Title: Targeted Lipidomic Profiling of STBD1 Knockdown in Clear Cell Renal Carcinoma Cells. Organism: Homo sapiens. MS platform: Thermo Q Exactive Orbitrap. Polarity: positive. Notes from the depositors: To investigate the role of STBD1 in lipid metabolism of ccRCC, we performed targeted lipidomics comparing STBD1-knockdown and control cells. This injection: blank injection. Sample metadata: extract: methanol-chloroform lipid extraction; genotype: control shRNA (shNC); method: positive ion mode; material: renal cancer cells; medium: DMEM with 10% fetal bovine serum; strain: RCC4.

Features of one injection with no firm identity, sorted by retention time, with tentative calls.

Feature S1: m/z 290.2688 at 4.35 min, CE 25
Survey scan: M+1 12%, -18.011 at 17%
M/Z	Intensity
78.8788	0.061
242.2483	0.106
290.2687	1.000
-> Best ion formula, uncertain: C16H36NO3+. This scan alone may not settle the call. Confidence 0.75.
Peaks:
- 290.2687 = C16H36NO3+ (precursor)
- 242.2483 = C15H32NO+ (CH4O2 lost)

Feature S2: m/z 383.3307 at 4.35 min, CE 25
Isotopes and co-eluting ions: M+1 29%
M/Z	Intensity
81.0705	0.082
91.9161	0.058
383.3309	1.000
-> Best ion formula, uncertain: C27H43O+. This scan alone may not settle the call. Confidence 0.80.
Peaks:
- 383.3309 = C27H43O+ (precursor)
- 81.0705 = C6H9+
Chance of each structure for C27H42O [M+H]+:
- 3,5-cholestadien-7-one, CC(C)CCCC(C)C1CCC2C3C(=O)C=C4C=CCCC4(C)C3CCC12C 0.26
- Dendronesterone A, CC(C)CC=CC(C)C1CCC2C3CCC4CC(=O)C=CC4(C)C3CCC12C 0.08
- CC(C)C1CCC1(C)C1CCC2C3=CC=C4CC(O)CCC4(C)C3CCC21C 0.04
- CC(C)CC=CC(C)C1CCC2C3CC(=O)C4CC=CCC4(C)C3CCC12C 0.03
- other 0.59

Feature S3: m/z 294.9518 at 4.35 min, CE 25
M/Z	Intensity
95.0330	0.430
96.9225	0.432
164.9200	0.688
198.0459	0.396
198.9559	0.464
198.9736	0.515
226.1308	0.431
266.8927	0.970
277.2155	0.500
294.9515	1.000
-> Likely inorganic or metal-containing ion. This scan alone may not settle the call. Confidence 0.78. The spectrum may be mixed.

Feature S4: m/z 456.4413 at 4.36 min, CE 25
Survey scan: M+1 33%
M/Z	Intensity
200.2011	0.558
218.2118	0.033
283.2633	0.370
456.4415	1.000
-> The ion is C28H58NO3+. This scan alone may not settle the call. Confidence 0.93.
Peaks:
- 456.4415 = C28H58NO3+ (precursor)
- 218.2118 = C12H28NO2+
- 200.2011 = C12H26NO+
Chance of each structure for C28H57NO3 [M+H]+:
- 6-(6-hydroxyhexylamino)hexyl 2-hexyldecanoate, CCCCCCCCC(CCCCCC)C(=O)OCCCCCCNCCCCCCO 0.05
- CCCCCCC(C)(C(=O)OCCCCCCN(CC)CCCCO)C(C)CCCCC 0.04
- 8-(4-hydroxybutylamino)octyl 2-hexyldecanoate, CCCCCCCCC(CCCCCC)C(=O)OCCCCCCCCNCCCCO 0.03
- 7-(5-hydroxypentylamino)heptyl 2-hexyldecanoate, CCCCCCCCC(CCCCCC)C(=O)OCCCCCCCNCCCCCO 0.03
- 6-[ethyl(4-hydroxybutyl)amino]hexyl 2-hexyldecanoate, CCCCCCCCC(CCCCCC)C(=O)OCCCCCCN(CC)CCCCO 0.03
- other 0.82

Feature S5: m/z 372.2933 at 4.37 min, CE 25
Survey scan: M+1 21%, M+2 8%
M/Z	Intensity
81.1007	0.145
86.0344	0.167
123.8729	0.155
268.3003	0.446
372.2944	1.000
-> Best ion formula, uncertain: C21H42NO2S+.

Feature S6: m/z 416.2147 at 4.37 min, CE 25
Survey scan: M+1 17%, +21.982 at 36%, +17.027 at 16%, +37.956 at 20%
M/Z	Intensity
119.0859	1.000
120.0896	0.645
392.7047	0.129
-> Best ion formula, uncertain: C24H31O6+. The selected precursor is its M+1 isotope peak. Confidence 0.90.

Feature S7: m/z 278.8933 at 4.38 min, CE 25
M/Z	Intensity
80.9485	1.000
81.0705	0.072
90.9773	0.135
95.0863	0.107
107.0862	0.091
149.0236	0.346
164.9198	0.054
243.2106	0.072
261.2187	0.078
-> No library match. No formula scored well. The spectrum may be mixed.

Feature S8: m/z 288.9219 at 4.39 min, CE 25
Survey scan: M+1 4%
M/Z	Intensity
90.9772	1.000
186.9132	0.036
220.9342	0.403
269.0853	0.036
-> Likely inorganic or metal-containing ion. Confidence 0.65.
